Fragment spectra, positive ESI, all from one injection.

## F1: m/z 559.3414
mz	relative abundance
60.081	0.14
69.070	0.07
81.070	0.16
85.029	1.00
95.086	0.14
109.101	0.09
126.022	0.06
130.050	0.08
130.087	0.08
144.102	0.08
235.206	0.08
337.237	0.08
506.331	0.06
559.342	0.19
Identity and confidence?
By mass alone: 144.102 C7H14NO2+, 130.087 C6H12NO2+, 130.050 C5H8NO3+, 109.101 C8H13+, 95.086 C7H11+, 85.029 C4H5O2+, 81.070 C6H9+, 69.070 C5H9+, 60.081 C3H10N+. Commonly read as 85.029 (the acylcarnitine marker), though other structures fit. Candidate ion formulas, none certain: C28H51N2O7S+, score 0.12. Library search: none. Elutes at 4.6 min.

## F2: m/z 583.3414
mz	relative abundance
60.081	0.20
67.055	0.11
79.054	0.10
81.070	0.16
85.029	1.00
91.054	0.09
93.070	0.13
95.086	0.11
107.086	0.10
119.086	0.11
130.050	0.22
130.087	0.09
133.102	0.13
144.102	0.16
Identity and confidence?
By mass alone: 144.102 C7H14NO2+, 133.102 C10H13+, 130.087 C6H12NO2+, 130.050 C5H8NO3+, 119.086 C9H11+, 107.086 C8H11+, 95.086 C7H11+, 93.070 C7H9+, 91.054 C7H7+, 85.029 C4H5O2+, 81.070 C6H9+, 79.054 C6H7+, 67.055 C5H7+, 60.081 C3H10N+. Commonly read as 85.029 (the acylcarnitine marker), though other structures fit. Candidate ion formulas, none certain: C30H51N2O7S+, score 0.47. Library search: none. Elutes at 4.6 min.

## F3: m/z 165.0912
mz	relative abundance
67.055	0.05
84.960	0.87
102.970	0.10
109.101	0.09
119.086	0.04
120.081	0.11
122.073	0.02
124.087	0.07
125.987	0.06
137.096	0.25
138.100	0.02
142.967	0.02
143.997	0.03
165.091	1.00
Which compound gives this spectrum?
Mass differences fit CO to 137.096. By mass alone: 137.096 C9H13O+, 124.087 C6H10N3+, 120.081 C8H10N+, 119.086 C9H11+, 109.101 C8H13+, 67.055 C5H7+. No formula scored well. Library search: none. Elutes at 4.9 min.

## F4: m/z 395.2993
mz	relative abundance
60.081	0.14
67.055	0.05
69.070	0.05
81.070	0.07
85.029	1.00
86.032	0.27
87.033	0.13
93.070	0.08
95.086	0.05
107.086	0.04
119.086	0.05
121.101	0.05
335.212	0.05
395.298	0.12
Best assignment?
Ion formula probably C23H40NO4+. What was isolated is the M+1 isotope of that ion. Elutes at 4.7 min.

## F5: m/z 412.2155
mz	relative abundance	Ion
72.081	0.09	C4H10N+
76.022	0.10	C2H6NS+
85.029	0.09	C4H5O2+
95.086	0.09	C7H11+
114.092	0.58	C6H12NO+
119.086	0.11	C9H11+
122.027	1.00	C3H8NO2S+
130.050	0.11	C5H8NO3+
131.118	0.50
146.027	0.10	C5H8NO2S+
164.038	0.43	C5H10NO3S+
189.164	0.15	C14H21+
393.347	0.20
394.350	0.11
Annotation?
Ion formula probably C21H34NO5S+. Elutes at 5.0 min.

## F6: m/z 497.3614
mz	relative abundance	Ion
81.070	0.10	C6H9+
89.060	0.23
90.977	0.16
93.070	0.10	C7H9+
95.086	0.19	C7H11+
97.101	0.09	C7H13+
104.107	0.10
107.086	0.11	C8H11+
133.086	0.14
165.091	0.49	C10H13O2+
337.254	0.10
355.264	1.00	C24H35O2+
356.267	0.57
497.360	0.77	C30H50NaO4+ (precursor)
What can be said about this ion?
Ion formula probably C30H50NaO4+. Another ion of the same compound would help confirm this. Elutes at 5.6 min.

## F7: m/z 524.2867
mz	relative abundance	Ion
81.070	0.05	C6H9+
95.086	0.06	C7H11+
133.102	0.04
193.123	0.05	C12H17O2+
217.123	0.05	C14H17O2+
257.154	0.03
271.169	0.03
313.216	1.00	C21H29O2+
314.220	0.23
325.216	0.04
331.227	0.20	C21H31O3+
332.230	0.05
454.332	0.04
489.249	0.07	C27H37O8+
What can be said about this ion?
Likely formula C27H38O9 ([M+NH4]+, ion C27H42NO9+). Elutes at 4.5 min.

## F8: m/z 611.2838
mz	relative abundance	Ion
85.029	0.32	C4H5O2+
91.892	0.14
95.086	0.13	C7H11+
144.043	0.09	C7H7NNaO+
188.069	0.11	C9H11NNaO2+
190.084	0.09	C9H13NNaO2+
202.084	1.00	C10H13NNaO2+
311.137	0.99	C16H20N2NaO3+
312.140	0.13
313.153	0.23
323.137	0.30
366.264	0.35
383.331	0.20
398.236	0.15	C27H30N2O+•
Annotation?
Likely formula C33H40N4O6 ([M+Na]+, ion C33H40N4NaO6+). Likely class: Tetrapyrroles and derivatives. This scan alone may not settle the call. Elutes at 4.5 min.
Ranked candidates for C33H40N4O6 [M+Na]+: C=CC1=C(C)C(Cc2[nH]c(Cc3[nH]c(CC4NC(=O)C(C)=C4C=C)c(C)c3CCC(=O)O)c(CCC(=O)O)c2C)NC1=O, p=0.39; C=CC1=C(C)C(Cc2[nH]c(Cc3[nH]c(CC4NC(=O)C(C=C)=C4C)c(C)c3CCC(=O)O)c(CCC(=O)O)c2C)NC1=O (in silico), p=0.05; none of these, p=0.56

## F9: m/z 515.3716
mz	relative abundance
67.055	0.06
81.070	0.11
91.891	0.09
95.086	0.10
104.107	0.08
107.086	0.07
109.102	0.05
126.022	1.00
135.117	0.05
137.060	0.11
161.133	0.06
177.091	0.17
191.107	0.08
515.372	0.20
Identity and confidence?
By mass alone: 161.133 C12H17+, 135.117 C10H15+, 109.102 C8H13+, 107.086 C8H11+, 104.107 C5H14NO+, 95.086 C7H11+, 81.070 C6H9+, 67.055 C5H7+. No formula scored well. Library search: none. Elutes at 5.0 min.

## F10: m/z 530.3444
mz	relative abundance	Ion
69.070	0.15	C5H9+
81.070	0.24	C6H9+
93.070	0.21	C7H9+
95.086	0.19	C7H11+
109.101	0.15	C8H13+
119.086	0.13	C9H11+
121.065	0.15	C8H9O+
135.081	0.18	C9H11O+
135.117	0.17	C10H15+
145.101	0.14	C11H13+
219.138	0.17	C14H19O2+
355.224	0.12	C21H32NaO3+
399.325	0.17
530.347	1.00	C29H49NNaO6+ (precursor)
Best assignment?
Ion formula probably C29H49NNaO6+. Another ion of the same compound would help confirm this. Elutes at 4.6 min.

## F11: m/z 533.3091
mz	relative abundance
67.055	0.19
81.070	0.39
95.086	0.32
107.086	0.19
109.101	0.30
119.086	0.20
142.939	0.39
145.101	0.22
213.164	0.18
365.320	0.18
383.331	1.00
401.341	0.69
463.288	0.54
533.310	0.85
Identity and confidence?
By mass alone: 145.101 C11H13+, 119.086 C9H11+, 109.101 C8H13+, 107.086 C8H11+, 95.086 C7H11+, 81.070 C6H9+, 67.055 C5H7+. No formula scored well. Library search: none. Elutes at 4.6 min.

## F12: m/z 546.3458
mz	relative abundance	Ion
69.070	0.11	C5H9+
81.070	0.14	C6H9+
83.086	0.09	C6H11+
91.890	0.09
109.101	0.09	C8H13+
135.081	0.11	C9H11O+
151.076	1.00	C9H11O2+
152.079	0.13
191.107	0.44	C12H15O2+
205.123	0.23	C13H17O2+
231.033	0.28	C9H11O5S+
355.263	0.48
356.267	0.15
431.351	0.12
Annotation?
Ion formula probably C28H52NO7S+. Elutes at 5.2 min.

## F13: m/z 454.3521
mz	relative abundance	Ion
81.070	0.12	C6H9+
85.028	0.14	C4H5O2+
89.060	0.12
95.086	0.13	C7H11+
109.101	0.15	C8H13+
121.101	0.13	C9H13+
133.101	0.13	C10H13+
135.117	0.12	C10H15+
145.101	0.10	C11H13+
159.117	0.11	C12H15+
239.149	0.17
383.295	1.00	C26H39O2+
384.298	0.32
401.305	0.30	C26H41O3+
Identity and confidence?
Likely formula C26H44O5 ([M+NH4]+, ion C26H48NO5+). Likely class: Steroids and steroid derivatives. Elutes at 4.8 min.

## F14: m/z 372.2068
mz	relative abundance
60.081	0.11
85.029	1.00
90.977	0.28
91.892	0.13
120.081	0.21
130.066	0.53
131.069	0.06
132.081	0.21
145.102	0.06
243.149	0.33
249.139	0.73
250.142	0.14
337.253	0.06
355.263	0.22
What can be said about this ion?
By mass alone: 145.102 C11H13+, 132.081 C9H10N+, 130.066 C9H8N+, 120.081 C8H10N+, 85.029 C4H5O2+, 60.081 C3H10N+. Commonly read as 130.066 (indole methylene), 120.081 (phenylalanine immonium), 85.029 (the acylcarnitine marker), though other structures fit. No formula scored well. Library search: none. Elutes at 5.0 min.

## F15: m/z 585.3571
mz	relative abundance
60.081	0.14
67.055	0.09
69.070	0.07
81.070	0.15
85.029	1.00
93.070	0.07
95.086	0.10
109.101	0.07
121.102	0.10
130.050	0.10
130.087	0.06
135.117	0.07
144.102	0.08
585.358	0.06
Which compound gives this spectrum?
By mass alone: 144.102 C7H14NO2+, 135.117 C10H15+, 130.087 C6H12NO2+, 130.050 C5H8NO3+, 121.102 C9H13+, 109.101 C8H13+, 95.086 C7H11+, 93.070 C7H9+, 85.029 C4H5O2+, 81.070 C6H9+, 69.070 C5H9+, 67.055 C5H7+, 60.081 C3H10N+. Commonly read as 85.029 (the acylcarnitine marker), though other structures fit. Candidate ion formulas, none certain: C30H53N2O7S+, score 0.21. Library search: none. Elutes at 4.7 min.

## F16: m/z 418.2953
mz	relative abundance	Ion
60.081	0.11	C3H10N+
67.055	0.10	C5H7+
69.070	0.09	C5H9+
81.070	0.14	C6H9+
85.029	1.00	C4H5O2+
90.977	0.08
93.070	0.12	C7H9+
95.086	0.16	C7H11+
105.070	0.11	C8H9+
107.086	0.14	C8H11+
121.102	0.08	C9H13+
137.060	0.09	C8H9O2+
177.091	0.09	C11H13O2+
418.295	0.37	C25H40NO4+ (precursor)
Which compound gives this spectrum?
A weak lead: CAR 18:5, C25H39NO4, [M+H]+. Elutes at 4.8 min.

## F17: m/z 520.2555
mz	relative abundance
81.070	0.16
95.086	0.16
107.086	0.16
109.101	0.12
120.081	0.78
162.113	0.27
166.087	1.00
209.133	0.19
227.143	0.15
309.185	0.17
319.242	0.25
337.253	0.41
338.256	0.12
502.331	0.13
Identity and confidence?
Candidate ion formulas, none certain: C27H38NO9+, score 0.74. Assuming C27H38NO9+: main product ions: 337.253 C24H33O+, 319.242 C24H31+, 309.185 C21H25O2+, 227.143 C16H19O+, 209.133 C16H17+, 166.087 C9H12NO2+, 162.113 C7H16NO3+, 109.101 C8H13+, 107.086 C8H11+, 95.086 C7H11+, 81.070 C6H9+. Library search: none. Elutes at 4.6 min.

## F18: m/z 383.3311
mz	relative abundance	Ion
69.070	0.19	C5H9+
81.070	0.18	C6H9+
85.029	0.54
95.086	0.23	C7H11+
107.086	0.13	C8H11+
109.101	0.21	C8H13+
145.101	0.13	C11H13+
159.117	0.14	C12H15+
213.164	0.14	C16H21+
253.195	0.15	C19H25+
255.211	0.13	C19H27+
365.321	1.00	C27H41+
366.324	0.30
383.331	0.15	C27H43O+ (precursor)
Best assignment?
Likely formula C27H46O3 ([M+H-2H2O]+, ion C27H43O+). Likely class: Steroids and steroid derivatives. Elutes at 5.0 min.

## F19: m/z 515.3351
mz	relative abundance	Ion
63.951	0.05
90.977	0.08
95.086	0.12	C7H11+
96.921	0.07
121.101	0.06	C9H13+
126.017	0.06
165.091	0.07	C10H13O2+
192.849	0.06
236.265	0.06
313.800	0.06
478.057	0.06
497.325	0.41	C29H46NaO5+
498.325	0.12
515.336	1.00	C29H48NaO6+ (precursor)
Annotation?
Ion formula probably C29H48NaO6+. Elutes at 5.4 min.

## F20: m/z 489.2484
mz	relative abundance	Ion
60.081	0.07
67.055	0.06	C5H7+
79.055	0.05	C6H7+
81.070	0.20	C6H9+
85.029	0.31	C4H5O2+
93.070	0.07	C7H9+
95.086	0.13	C7H11+
105.070	0.05	C8H9+
109.102	0.05	C8H13+
133.101	0.05	C10H13+
217.123	0.08	C14H17O2+
313.216	1.00	C21H29O2+
314.220	0.21
325.217	0.05	C22H29O2+
Identity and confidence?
Ion formula probably C27H37O8+. Elutes at 4.5 min.

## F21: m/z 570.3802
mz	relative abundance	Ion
69.070	0.18	C5H9+
81.070	0.28	C6H9+
95.086	0.20	C7H11+
107.086	0.19	C8H11+
109.101	0.17	C8H13+
121.101	0.18	C9H13+
126.022	0.65
135.081	0.17	C9H11O+
135.117	0.14	C10H15+
151.076	0.89	C9H11O2+
177.091	0.66	C11H13O2+
191.107	1.00	C12H15O2+
199.112	0.22	C14H15O+
205.123	0.56	C13H17O2+
Annotation?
Ion formula probably C34H52NO6+. Elutes at 5.0 min.

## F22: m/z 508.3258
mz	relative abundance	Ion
69.070	0.03	C5H9+
81.070	0.03	C6H9+
90.977	0.08
91.892	0.03
95.086	0.04	C7H11+
107.086	0.02	C8H11+
109.101	0.03	C8H13+
121.101	0.04	C9H13+
133.101	0.03	C10H13+
165.091	0.07	C10H13O2+
205.123	0.05	C13H17O2+
346.272	0.15	C20H37NNaO2+
347.275	0.03
508.326	1.00	C26H47NNaO7+ (precursor)
What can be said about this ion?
Ion formula probably C26H47NNaO7+. Another ion of the same compound would help confirm this. Elutes at 5.1 min.

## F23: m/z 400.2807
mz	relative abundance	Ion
57.070	0.04
71.086	0.04
81.070	0.05	C6H9+
87.055	0.21	C3H7N2O+
95.086	0.07	C7H11+
109.101	0.04	C8H13+
123.117	0.04
133.061	1.00	C4H9N2O3+
134.065	0.04
268.227	0.05	C16H30NO2+
327.196	0.04
362.267	0.04
365.321	0.10
383.332	0.04
Best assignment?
Tentatively CCCCCCCCCCCCCC(=O)NCC(=O)NC(CC(N)=O)C(=O)O or a related isomer (C20H37N3O5, [M+H]+). Likely class: Carboxylic acids and derivatives. Elutes at 5.0 min.
Ranked candidates for C20H37N3O5 [M+H]+: CCCCCCCCCCCCCC(=O)NCC(=O)NC(CC(N)=O)C(=O)O, p=0.65; none of these, p=0.35

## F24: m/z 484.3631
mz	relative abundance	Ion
81.070	0.15	C6H9+
85.029	0.22	C4H5O2+
93.070	0.12	C7H9+
95.086	0.16	C7H11+
107.086	0.13	C8H11+
133.102	0.10	C10H13+
135.117	0.10	C10H15+
145.102	0.10	C11H13+
159.117	0.11	C12H15+
162.113	1.00	C7H16NO3+
297.170	0.10	C16H25O5+
413.305	0.73	C27H41O3+
414.308	0.24
431.316	0.22	C27H43O4+
Best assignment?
Ion formula probably C27H50NO6+. Likely class: Steroids and steroid derivatives. Elutes at 4.5 min.

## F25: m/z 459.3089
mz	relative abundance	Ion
81.070	0.24	C6H9+
93.070	0.15	C7H9+
95.086	0.22	C7H11+
105.070	0.10	C8H9+
107.086	0.20	C8H11+
109.101	0.29	C8H13+
119.086	0.46	C9H11+
121.101	0.12	C9H13+
123.117	0.12	C9H15+
135.081	0.15	C9H11O+
135.117	0.10	C10H15+
149.133	0.12	C11H17+
165.091	1.00	C10H13O2+
180.011	0.23
Best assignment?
Ion formula probably C26H44NaO5+. Another ion of the same compound would help confirm this. Elutes at 5.2 min.

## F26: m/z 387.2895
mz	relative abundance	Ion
81.070	0.17	C6H9+
95.086	0.24	C7H11+
115.076	0.15	C6H11O2+
133.102	0.15	C10H13+
145.102	0.17	C11H13+
159.117	0.19	C12H15+
199.149	0.13	C15H19+
209.133	0.21	C16H17+
227.143	0.20	C16H19O+
319.242	0.16	C24H31+
337.253	0.16	C24H33O+
369.279	1.00	C25H37O2+
370.282	0.31
387.290	0.19	C25H39O3+ (precursor)
Identity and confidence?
Likely Cholic Acid, Methyl Ester, COC(=O)CCC(C)C1CCC2C3C(O)CC4CC(O)CCC4(C)C3CC(O)C12C or a close isomer (C25H42O5, [M+H-2H2O]+). Likely class: Steroids and steroid derivatives. Elutes at 4.9 min.
Ranked candidates for C25H42O5 [M+H-2H2O]+: Cholic Acid, Methyl Ester, COC(=O)CCC(C)C1CCC2C3C(O)CC4CC(O)CCC4(C)C3CC(O)C12C, p=0.11; none of these, p=0.89

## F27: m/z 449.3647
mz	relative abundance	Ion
67.055	0.05	C5H7+
89.060	0.10
90.977	0.19
91.892	0.08
109.101	0.09	C8H13+
119.086	0.05	C9H11+
151.076	1.00	C9H11O2+
152.079	0.08
177.091	0.07	C11H13O2+
191.107	0.20	C12H15O2+
205.123	0.06	C13H17O2+
219.139	0.05	C14H19O2+
381.245	0.05
449.368	0.05	C28H49O4+ (precursor)
What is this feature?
Likely formula C28H48O4 ([M+H]+, ion C28H49O4+). Likely class: Prenol lipids. Elutes at 5.8 min.

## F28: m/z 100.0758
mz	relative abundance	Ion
55.055	0.04	C4H7+
56.050	0.13	C3H6N+
56.965	0.01
59.061	0.15
60.045	0.08	C2H6NO+
72.081	0.02	C4H10N+
79.018	0.01
82.065	0.04	C5H8N+
83.049	0.01
83.086	0.01
88.004	0.01
100.076	1.00	C5H10NO+ (precursor)
Annotation?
The ion is C5H10NO+. Elutes at 5.5 min.

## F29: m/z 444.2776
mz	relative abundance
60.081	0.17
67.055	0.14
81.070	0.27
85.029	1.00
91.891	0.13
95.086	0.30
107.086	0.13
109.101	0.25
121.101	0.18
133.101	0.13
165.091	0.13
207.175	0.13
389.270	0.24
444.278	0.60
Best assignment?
By mass alone: 133.101 C10H13+, 121.101 C9H13+, 109.101 C8H13+, 107.086 C8H11+, 95.086 C7H11+, 85.029 C4H5O2+, 81.070 C6H9+, 67.055 C5H7+, 60.081 C3H10N+. Commonly read as 85.029 (the acylcarnitine marker), though other structures fit. No formula scored well. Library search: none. Elutes at 4.7 min.

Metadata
Sample origin: Homo sapiens
Acquired on: Q Exactive
Study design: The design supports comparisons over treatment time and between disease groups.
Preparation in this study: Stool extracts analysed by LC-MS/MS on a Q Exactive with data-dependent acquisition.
This injection: time: week 0; clinical group: inflammatory bowel disease; material: feces
Project: Untargeted Metabolomics Samples UCSD
